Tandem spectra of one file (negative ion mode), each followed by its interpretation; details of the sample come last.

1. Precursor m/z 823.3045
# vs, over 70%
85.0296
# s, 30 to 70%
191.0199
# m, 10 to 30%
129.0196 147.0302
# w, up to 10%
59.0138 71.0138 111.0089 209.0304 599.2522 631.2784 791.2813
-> Fragments with one fitting formula: 147.0302 C5H7O5-, 129.0196 C5H5O4-, 111.0089 C5H3O3-, 85.0296 C4H5O2-, 71.0138 C3H3O2-, 59.0138 C2H3O2-. Collision energy 27.5.

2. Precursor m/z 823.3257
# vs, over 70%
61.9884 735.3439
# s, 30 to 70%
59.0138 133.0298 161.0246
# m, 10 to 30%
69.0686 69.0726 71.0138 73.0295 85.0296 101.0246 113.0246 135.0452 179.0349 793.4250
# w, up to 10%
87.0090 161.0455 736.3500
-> Fragments with one fitting formula: 113.0246 C5H5O3-, 101.0246 C4H5O3-, 87.0090 C3H3O3-, 85.0296 C4H5O2-, 73.0295 C3H5O2-, 71.0138 C3H3O2-, 59.0138 C2H3O2-. Often a marker: 113.0246 (hexuronic acid or hexose fragment); isomers are possible. Collision energy 27.5.

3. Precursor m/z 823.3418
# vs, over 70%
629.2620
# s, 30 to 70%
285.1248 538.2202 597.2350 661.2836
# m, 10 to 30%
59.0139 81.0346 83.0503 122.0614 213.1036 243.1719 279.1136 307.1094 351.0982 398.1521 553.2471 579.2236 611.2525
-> Fragments with one fitting formula: 122.0614 C7H8NO-, 83.0503 C5H7O-, 81.0346 C5H5O-, 59.0139 C2H3O2-. Collision energy 27.5.

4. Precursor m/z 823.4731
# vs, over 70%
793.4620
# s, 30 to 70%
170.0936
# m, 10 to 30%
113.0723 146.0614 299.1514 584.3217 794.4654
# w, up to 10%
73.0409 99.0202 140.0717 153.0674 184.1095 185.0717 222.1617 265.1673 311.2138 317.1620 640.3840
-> Losses from the precursor: CH2O to 793.4620. Fragments with one fitting formula: 170.0936 C7H12N3O2-, 153.0674 C7H9N2O2-, 140.0717 C7H10NO2-, 113.0723 C5H9N2O-, 99.0202 C3H3N2O2-, 73.0409 C2H5N2O-. Collision energy 27.5.

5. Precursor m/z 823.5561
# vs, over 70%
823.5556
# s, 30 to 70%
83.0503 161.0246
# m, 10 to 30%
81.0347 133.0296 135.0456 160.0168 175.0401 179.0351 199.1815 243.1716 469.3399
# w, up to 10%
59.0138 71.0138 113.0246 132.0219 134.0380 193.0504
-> Fragments with one fitting formula: 113.0246 C5H5O3-, 83.0503 C5H7O-, 81.0347 C5H5O-, 71.0138 C3H3O2-, 59.0138 C2H3O2-. Often a marker: 113.0246 (hexuronic acid or hexose fragment); isomers are possible. Collision energy 27.5.

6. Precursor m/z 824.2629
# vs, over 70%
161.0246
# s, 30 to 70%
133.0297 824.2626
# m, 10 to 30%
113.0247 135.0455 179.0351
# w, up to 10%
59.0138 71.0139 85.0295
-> Fragments with one fitting formula: 113.0247 C5H5O3-, 85.0295 C4H5O2-, 71.0139 C3H3O2-, 59.0138 C2H3O2-. Collision energy 27.5.

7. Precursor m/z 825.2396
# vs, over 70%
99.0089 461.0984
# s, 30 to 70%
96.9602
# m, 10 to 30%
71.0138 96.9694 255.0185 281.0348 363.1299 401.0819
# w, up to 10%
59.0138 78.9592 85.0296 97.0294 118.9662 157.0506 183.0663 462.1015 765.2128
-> Fragments with one fitting formula: 157.0506 C7H9O4-, 99.0089 C4H3O3-, 97.0294 C5H5O2-, 85.0296 C4H5O2-, 71.0138 C3H3O2-, 59.0138 C2H3O2-. Collision energy 27.5.

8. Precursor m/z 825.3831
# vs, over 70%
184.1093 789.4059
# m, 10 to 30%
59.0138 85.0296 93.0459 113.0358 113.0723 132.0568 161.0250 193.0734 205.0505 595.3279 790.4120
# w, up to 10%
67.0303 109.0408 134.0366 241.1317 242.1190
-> Losses from the precursor: HCl to 789.4059. Fragments with one fitting formula: 132.0568 C7H6N3-, 113.0723 C5H9N2O-, 113.0358 C4H5N2O2-, 109.0408 C5H5N2O-, 93.0459 C5H5N2-, 85.0296 C4H5O2-, 67.0303 C3H3N2-, 59.0138 C2H3O2-. Collision energy 27.5.

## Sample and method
Source given for the study: Leonurus japonicus
MS platform: Q Exactive
Dataset: Reference metabolome of Leonurus japonicus, several tissues, redundant spectra removed
